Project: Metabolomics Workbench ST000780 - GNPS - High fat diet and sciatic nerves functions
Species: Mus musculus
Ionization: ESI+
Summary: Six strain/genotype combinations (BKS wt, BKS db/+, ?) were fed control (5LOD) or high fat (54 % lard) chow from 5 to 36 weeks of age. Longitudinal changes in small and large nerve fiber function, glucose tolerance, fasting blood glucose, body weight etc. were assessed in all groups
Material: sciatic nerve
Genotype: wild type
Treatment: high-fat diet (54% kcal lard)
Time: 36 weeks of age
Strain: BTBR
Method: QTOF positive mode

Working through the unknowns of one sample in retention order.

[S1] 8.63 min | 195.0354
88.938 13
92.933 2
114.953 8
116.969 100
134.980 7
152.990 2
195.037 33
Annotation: Reads as inorganic or metal-containing ion.

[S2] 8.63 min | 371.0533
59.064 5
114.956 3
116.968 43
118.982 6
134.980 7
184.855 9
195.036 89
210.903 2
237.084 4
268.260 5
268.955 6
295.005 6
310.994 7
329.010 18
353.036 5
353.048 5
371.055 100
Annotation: Reads as metal adduct ion.

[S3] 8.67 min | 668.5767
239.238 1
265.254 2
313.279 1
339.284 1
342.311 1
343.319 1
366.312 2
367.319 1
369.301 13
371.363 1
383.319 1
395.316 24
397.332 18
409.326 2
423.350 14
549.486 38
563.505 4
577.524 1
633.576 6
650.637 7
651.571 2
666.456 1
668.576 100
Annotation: Tentative formulas, best first: C40H78NO6+, score 0.22. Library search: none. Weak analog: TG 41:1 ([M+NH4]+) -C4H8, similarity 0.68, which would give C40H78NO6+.

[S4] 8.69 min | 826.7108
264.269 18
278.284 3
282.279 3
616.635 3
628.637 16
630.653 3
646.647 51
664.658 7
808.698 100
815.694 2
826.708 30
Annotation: Ion formula C49H96NO8+; adduct and structure open.

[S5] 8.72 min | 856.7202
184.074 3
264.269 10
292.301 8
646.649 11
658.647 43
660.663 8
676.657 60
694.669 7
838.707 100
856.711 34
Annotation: Ion formula C50H98NO9+; adduct and structure open. Class: Sphingolipids.
Peak assignments: 264.269 C18H34N+ | 292.301 C20H38N+ | 646.649 C43H84NO2+ | 658.647 C44H84NO2+ | 660.663 C44H86NO2+ | 676.657 C44H86NO3+ | 694.669 C44H88NO4+

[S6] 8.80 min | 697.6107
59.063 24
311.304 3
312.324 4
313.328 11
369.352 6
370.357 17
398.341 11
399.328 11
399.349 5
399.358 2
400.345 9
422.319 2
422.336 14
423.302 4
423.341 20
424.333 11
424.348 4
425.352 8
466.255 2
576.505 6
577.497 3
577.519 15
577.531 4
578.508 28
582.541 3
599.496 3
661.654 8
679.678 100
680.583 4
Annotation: Reads as inorganic or metal-containing ion. A better scan would help confirm this.

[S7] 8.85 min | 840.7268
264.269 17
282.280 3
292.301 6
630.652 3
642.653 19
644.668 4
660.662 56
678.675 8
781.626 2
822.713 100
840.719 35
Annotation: Ion formula C50H98NO8+; adduct and structure open.

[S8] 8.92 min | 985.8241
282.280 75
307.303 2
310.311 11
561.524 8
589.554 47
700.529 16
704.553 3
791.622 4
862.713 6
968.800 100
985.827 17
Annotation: Best ion formula, uncertain: C57H114N2O8P+. This ion alone may not settle the call.
Peak assignments: 282.280 C18H36NO+ | 310.311 C20H40NO+ | 700.529 C39H75NO7P+ | 968.800 C57H111NO8P+ (NH3 lost) | 985.827 precursor

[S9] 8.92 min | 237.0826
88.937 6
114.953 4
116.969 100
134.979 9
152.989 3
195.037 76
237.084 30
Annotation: Probably not a sample metabolite as such: calcium adduct ion, CaC8H21O3S+.

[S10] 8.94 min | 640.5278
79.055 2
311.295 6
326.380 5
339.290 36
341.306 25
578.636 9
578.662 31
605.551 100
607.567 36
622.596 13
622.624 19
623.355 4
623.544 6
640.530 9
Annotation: Reads as inorganic or metal-containing ion.

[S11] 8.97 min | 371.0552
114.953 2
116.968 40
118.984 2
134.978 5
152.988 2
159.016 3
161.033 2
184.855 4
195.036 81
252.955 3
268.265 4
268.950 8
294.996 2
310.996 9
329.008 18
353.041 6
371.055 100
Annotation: Reads as metal adduct ion.

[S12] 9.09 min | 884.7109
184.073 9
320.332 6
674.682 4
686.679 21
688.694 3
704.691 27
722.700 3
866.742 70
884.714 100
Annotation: Best ion formula, uncertain: C51H99NO8P+.

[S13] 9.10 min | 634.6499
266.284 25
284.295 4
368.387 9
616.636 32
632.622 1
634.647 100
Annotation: Ion formula C42H84NO2+; adduct and structure open.
Peak assignments: 266.284 C18H36N+ | 284.295 C18H38NO+ | 368.387 C24H50NO+ | 634.647 precursor

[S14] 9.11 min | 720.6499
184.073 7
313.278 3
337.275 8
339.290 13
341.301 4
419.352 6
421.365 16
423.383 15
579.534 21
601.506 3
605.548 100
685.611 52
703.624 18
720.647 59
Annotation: Best ion formula, uncertain: C45H86NO5+.
Peak assignments: 337.275 C21H37O3+ | 339.290 C21H39O3+ | 419.352 C27H47O3+ | 423.383 C27H51O3+ | 579.534 C37H71O4+ | 605.548 C39H73O4+ | 685.611 C45H81O4+ (H2O + NH3 lost) | 703.624 C45H83O5+ (NH3 lost) | 720.647 precursor

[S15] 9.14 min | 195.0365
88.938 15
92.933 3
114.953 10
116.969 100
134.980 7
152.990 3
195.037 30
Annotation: Reads as inorganic or metal-containing ion.

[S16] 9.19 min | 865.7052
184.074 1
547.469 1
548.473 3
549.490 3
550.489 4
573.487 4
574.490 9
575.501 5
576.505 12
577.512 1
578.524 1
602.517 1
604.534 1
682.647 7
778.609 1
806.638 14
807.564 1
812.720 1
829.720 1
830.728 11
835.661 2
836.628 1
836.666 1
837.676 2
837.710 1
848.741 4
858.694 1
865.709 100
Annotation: Mass differences fit C2H4 to 837.676, C3H9N to 806.638. No confident formula. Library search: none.
